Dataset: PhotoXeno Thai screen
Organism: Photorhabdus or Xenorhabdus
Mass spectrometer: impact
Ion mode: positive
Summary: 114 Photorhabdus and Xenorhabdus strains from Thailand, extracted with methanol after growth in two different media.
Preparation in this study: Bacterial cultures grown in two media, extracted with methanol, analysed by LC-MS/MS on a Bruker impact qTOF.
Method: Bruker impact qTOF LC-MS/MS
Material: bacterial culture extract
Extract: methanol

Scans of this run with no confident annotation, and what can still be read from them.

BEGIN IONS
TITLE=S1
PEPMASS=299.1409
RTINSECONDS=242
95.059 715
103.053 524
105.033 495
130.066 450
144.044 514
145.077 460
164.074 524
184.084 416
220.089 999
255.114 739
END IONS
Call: Formula candidates: C14H23N2O3S+ (score 0.29, explains 96%).

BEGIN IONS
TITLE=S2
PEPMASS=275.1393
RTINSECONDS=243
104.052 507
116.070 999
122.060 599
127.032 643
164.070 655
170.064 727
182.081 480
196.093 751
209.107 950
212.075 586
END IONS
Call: Fragments with one fitting formula: 116.070 C5H10NO2+.

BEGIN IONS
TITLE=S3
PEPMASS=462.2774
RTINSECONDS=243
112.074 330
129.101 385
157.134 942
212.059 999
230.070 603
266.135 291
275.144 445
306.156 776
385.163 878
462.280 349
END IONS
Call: Not annotated.

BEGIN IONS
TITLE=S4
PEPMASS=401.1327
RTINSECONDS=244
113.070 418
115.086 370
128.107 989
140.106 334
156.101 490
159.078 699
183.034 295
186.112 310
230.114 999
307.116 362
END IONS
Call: Fragments with one fitting formula: 115.086 C5H11N2O+.

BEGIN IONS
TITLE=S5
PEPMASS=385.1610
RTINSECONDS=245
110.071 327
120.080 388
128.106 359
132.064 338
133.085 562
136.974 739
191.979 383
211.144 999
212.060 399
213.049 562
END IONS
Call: Fragments with one fitting formula: 132.064 C5H10NO3+.

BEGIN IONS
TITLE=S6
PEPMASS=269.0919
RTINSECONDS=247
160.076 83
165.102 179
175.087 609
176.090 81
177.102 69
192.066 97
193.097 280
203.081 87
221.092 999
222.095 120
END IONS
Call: Formula candidates: C15H13N2O3+ (score 0.21, explains 87%); C12H17N2O3S+ (score 0.10, explains 92%).

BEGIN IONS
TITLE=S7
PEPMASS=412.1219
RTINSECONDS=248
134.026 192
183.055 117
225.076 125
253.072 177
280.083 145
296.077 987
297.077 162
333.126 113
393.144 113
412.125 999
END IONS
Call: Precursor loses C5H8O4 to 280.083.

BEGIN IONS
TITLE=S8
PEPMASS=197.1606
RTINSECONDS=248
98.059 148 C5H8NO+ (loss of C6H13N)
107.059 204 C6H7N2+ (loss of C5H14O)
120.081 184 C8H10N+ (loss of C3H11NO)
121.076 343
122.083 260
123.091 359 C7H11N2+ (loss of C4H10O)
135.092 303 C8H11N2+ (loss of C3H10O)
149.108 999 C9H13N2+ (loss of C2H8O)
154.075 158
197.164 154 precursor
END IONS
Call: Ion formula probably C11H21N2O+. Estimated probability 0.68.

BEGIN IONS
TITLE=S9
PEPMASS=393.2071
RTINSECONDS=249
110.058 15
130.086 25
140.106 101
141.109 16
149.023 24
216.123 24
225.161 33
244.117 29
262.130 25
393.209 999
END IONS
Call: No annotation.

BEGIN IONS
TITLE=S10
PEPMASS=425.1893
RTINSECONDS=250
116.070 648 C5H10NO2+
120.080 557 C8H10N+
128.106 315 C7H14NO+
198.089 222 C13H12NO+
254.099 602 C12H16NO5+ (loss of C8H13NO3)
264.124 927
267.128 287
341.149 751 C19H21N2O4+ (loss of CH8O4)
389.172 999 C20H25N2O6+ (loss of 2 H2O)
407.190 278
END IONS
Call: Ion C20H29N2O8+, likely [M+H]+ of C20H28N2O8; structure open. This scan alone may not settle the call. Estimated probability 0.91.
Candidates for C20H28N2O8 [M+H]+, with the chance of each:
  O=C(CNC(Cc1ccccc1)C(=O)N1CCCC1C(=O)O)C(O)C(O)C(O)CO (in silico) 0.17
  O=C(O)C1CCCN1C(=O)C(Cc1ccccc1)NCC1(O)OC(CO)C(O)C1O (in silico) 0.04
  none of these 0.79

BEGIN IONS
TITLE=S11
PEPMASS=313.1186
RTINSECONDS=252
103.020 292 C4H7OS+
103.053 92 C8H7+
120.080 999 C8H10N+ (loss of C6H11NO4S)
121.082 66
128.049 127 C9H6N+ (loss of C5H15NO4S)
132.080 123 C9H10N+ (loss of C5H11NO4S)
146.060 485 C9H8NO+ (loss of C5H13NO3S)
166.087 75 C9H12NO2+ (loss of C5H9NO2S)
178.086 144 C10H12NO2+ (loss of C4H9NO2S)
192.065 77 C10H10NO3+ (loss of C4H11NOS)
END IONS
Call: Ion C14H21N2O4S+, likely [M+H]+ of C14H20N2O4S; structure open. Estimated probability 0.78.
Candidates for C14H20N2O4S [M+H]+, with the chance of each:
  CSCC(N)C(O)C(=O)NC(Cc1ccccc1)C(=O)O (in silico) 0.10
  none of these 0.90

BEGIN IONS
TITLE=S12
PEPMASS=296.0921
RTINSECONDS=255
95.058 285
100.110 385 C6H14N+ (loss of C8H4O4S)
118.063 283 C8H8N+ (loss of C6H10O4S)
120.081 328 C8H10N+ (loss of C6H8O4S)
130.064 465 C9H8N+ (loss of C5H10O4S)
146.060 662 C9H8NO+ (loss of C5H10O3S)
192.093 300
205.099 283
220.089 999
231.032 337
END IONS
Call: Ion formula probably C14H18NO4S+. Another ion of the same compound would help confirm this. Estimated probability 0.72.

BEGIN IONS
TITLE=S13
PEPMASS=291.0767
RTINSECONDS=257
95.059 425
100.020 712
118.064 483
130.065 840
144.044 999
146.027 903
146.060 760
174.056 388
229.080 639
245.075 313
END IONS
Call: Formula candidates: C14H15N2O3S+ (score 0.78, explains 93%). If right, neutral C14H14N2O3S, [M+H]+. Assuming C14H15N2O3S+: fragments: 245.075 C13H13N2OS+, 229.080 C13H13N2S+, 146.060 C9H8NO+, 146.027 C5H8NO2S+, 144.044 C9H6NO+, 130.065 C9H8N+, 118.064 C8H8N+, 100.020 C4H6NS+, 95.059 C5H7N2+.

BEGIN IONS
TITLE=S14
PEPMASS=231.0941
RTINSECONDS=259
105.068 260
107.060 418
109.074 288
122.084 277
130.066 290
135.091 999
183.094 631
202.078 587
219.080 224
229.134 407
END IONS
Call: Formula candidates: C13H15N2S+ (score 0.75, explains 70%). If right, neutral C13H14N2S, [M+H]+. Assuming C13H15N2S+: peaks explained: 135.091 C8H11N2+, 109.074 C6H9N2+, 107.060 C6H7N2+, 105.068 C8H9+.

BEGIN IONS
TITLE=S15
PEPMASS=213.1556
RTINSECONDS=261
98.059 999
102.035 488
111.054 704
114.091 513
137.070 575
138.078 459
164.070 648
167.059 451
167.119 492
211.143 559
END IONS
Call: Composition C11H21N2O2+; not identified further. This scan alone may not settle the call.

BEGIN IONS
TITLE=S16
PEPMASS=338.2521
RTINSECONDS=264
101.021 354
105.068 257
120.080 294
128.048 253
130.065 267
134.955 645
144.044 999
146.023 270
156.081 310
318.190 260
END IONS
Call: No annotation.

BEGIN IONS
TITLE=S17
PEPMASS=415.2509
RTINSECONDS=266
95.059 97
113.070 103
130.064 84
133.085 999 C6H13O3+
139.087 91
149.024 137 C8H5O3+
165.066 92
170.117 153
177.112 222 C8H17O4+
195.011 153 C5H7O8+
END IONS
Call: Tentatively Nonaethylene glycol, OCCOCCOCCOCCOCCOCCOCCOCCOCCO or a related isomer (C18H38O10, [M+H]+). Another ion of the same compound would help confirm this. Estimated probability 0.51.

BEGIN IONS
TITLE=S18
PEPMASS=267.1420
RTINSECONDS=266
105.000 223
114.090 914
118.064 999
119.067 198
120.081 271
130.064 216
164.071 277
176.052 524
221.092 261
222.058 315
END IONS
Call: No confident match or formula.

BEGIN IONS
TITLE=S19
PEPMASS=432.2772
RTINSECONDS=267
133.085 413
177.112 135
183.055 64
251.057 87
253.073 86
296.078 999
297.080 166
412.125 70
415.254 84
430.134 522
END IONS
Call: Ion formula probably C18H42NO10+. Some main peaks are unassigned, so the spectrum may be mixed.

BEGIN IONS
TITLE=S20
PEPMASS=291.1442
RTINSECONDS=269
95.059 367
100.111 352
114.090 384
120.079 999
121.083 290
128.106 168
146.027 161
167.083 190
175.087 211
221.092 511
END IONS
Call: Formula candidates: C14H19N4O3+ (score 0.18, explains 84%). Fragments with one fitting formula: 100.111 C6H14N+.

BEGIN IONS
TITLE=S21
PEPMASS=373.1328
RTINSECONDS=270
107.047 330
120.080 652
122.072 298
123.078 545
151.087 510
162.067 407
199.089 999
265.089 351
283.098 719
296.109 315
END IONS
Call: Formula candidates: C20H19F2N2O3+ (score 0.09, explains 100%).

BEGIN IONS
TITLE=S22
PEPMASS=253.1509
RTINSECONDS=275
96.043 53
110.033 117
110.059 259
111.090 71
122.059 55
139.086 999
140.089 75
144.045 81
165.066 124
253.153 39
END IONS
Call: Formula candidates: C13H21N2O3+ (score 0.10, explains 77%).

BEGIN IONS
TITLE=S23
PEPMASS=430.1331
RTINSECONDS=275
120.080 54 C8H10N+
140.070 55 C7H10NO2+
183.055 49 C11H7N2O+
253.072 64
279.052 51
282.108 71
296.078 999
297.081 167
412.126 90 C19H18N5O6+ (loss of H2O)
430.135 680 precursor
END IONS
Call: Likely O=c1[nH]c(=O)c2nc(-c3c[nH]c4ccccc34)c(=O)n(CC(O)C(O)C(O)CO)c2[nH]1 (C19H19N5O7, [M+H]+). Estimated probability 0.73.
Candidates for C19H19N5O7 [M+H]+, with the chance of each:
  O=c1[nH]c(=O)c2nc(-c3c[nH]c4ccccc34)c(=O)n(CC(O)C(O)C(O)CO)c2[nH]1 0.73
  none of these 0.27

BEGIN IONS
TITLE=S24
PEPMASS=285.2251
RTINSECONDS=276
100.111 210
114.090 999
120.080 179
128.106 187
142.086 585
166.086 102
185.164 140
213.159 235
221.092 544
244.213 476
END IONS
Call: Fragments with one fitting formula: 100.111 C6H14N+.

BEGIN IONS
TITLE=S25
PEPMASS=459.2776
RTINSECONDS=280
112.086 130
114.091 151
116.069 103
133.086 999 C6H13O3+
134.026 162
142.085 102
177.111 152 C8H17O4+
180.086 113
213.161 102 C16H21+
285.227 108
END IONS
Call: Likely decaethylene glycol, OCCOCCOCCOCCOCCOCCOCCOCCOCCOCCO (C20H42O11, [M+H]+). This scan alone may not settle the call. Estimated probability 0.74.
Candidates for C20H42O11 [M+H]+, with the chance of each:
  decaethylene glycol, OCCOCCOCCOCCOCCOCCOCCOCCOCCOCCO 0.74
  none of these 0.26

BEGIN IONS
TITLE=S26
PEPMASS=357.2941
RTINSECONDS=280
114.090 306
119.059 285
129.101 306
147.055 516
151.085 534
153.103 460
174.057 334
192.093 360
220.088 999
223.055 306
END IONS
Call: Unknown.

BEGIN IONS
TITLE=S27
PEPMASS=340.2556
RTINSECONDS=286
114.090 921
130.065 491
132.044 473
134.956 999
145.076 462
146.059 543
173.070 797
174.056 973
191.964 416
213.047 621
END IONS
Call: Not annotated.

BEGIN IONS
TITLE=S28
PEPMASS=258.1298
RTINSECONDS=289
96.043 449 C5H6NO+ (loss of C7H14O4)
110.059 191 C6H8NO+ (loss of C6H12O4)
111.043 332 C6H7O2+ (loss of C6H13NO3)
113.059 260 C6H9O2+ (loss of C6H11NO3)
128.069 217 C6H10NO2+ (loss of C6H10O3)
129.054 353 C6H9O3+ (loss of C6H11NO2)
148.112 304 C10H14N+ (loss of C2H6O5)
152.106 999 C9H14NO+ (loss of C3H6O4)
194.117 830 C11H16NO2+ (loss of CH2O2 + H2O)
212.128 277 C11H18NO3+ (loss of CH2O2)
END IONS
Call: Ion C12H20NO5+, likely [M+H]+ of C12H19NO5; structure open. Estimated probability 0.73.

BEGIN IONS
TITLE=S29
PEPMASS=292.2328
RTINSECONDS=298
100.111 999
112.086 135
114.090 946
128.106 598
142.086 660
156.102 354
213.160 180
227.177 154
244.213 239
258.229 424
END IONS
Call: Fragments with one fitting formula: 100.111 C6H14N+.

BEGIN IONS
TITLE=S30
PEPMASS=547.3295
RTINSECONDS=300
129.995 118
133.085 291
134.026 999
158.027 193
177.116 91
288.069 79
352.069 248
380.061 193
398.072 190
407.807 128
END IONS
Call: Ion formula probably C24H51O13+. This scan alone may not settle the call. Some main peaks are unassigned, so the spectrum may be mixed.

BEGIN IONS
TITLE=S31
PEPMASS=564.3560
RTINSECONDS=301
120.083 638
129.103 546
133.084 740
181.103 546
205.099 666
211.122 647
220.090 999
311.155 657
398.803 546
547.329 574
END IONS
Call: Composition C24H54NO13+; not identified further. This scan alone may not settle the call.

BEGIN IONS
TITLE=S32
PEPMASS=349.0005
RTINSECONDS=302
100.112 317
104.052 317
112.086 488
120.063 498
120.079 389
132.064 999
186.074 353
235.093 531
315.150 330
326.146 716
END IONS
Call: Fragments with one fitting formula: 132.064 C5H10NO3+, 100.112 C6H14N+.

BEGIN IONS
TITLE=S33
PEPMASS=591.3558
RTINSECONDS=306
100.111 128
101.114 51
131.070 66 C6H11O3+
133.085 999 C6H13O3+
134.088 71
142.086 44
177.112 365 C8H17O4+
221.138 74 C10H21O5+
354.275 122
591.359 58 precursor
END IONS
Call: Likely HO-PEG13-OH, OCCOCCOCCOCCOCCOCCOCCOCCOCCOCCOCCOCCOCCO (C26H54O14, [M+H]+). This scan alone may not settle the call. Estimated probability 0.78.
Candidates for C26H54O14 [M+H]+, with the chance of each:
  HO-PEG13-OH, OCCOCCOCCOCCOCCOCCOCCOCCOCCOCCOCCOCCOCCO 0.78
  none of these 0.22

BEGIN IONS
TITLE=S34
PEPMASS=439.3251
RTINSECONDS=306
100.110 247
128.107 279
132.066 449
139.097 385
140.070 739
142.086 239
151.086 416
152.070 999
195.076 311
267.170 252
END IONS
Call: Fragments with one fitting formula: 100.110 C6H14N+.
